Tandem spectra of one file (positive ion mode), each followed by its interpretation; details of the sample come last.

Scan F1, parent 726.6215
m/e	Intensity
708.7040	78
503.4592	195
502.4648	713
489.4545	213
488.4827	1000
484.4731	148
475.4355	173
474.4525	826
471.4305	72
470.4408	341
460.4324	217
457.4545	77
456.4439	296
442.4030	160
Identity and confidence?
C43H84NO7+; most likely C43H83NO7 as [M+H]+. No structure assigned. Class: Glycerolipids. This scan alone may not settle the call. tR 1324 s.
Assigned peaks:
- 489.4545 C32H59NO2+•
- 488.4827 C33H62NO+
- 484.4731 C30H62NO3+
- 475.4355 C28H59O5+
- 474.4525 C28H60NO4+

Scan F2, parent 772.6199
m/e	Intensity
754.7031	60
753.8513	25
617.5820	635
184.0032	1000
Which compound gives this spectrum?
Best ion formula, uncertain: C44H87NO7P+. This scan alone may not settle the call. tR 1320 s.

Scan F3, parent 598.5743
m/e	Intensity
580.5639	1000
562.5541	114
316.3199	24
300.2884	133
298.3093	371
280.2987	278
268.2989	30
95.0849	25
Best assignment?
A weak lead: Cer 37:0;O3, C37H75NO4, [M+H]+. tR 1317 s.
Assigned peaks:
- 580.5639 C37H74NO3+ (H2O lost)
- 562.5541 C37H72NO2+ (2 H2O lost)
- 300.2884 C18H38NO2+
- 298.3093 C19H40NO+
- 280.2987 C19H38N+

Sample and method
Source given for the study: soil microbial community
Mass spectrometer: LTQ Orbitrap Velos Pro
Time: 90 min after wet-up
Material: arid grassland soil
Method: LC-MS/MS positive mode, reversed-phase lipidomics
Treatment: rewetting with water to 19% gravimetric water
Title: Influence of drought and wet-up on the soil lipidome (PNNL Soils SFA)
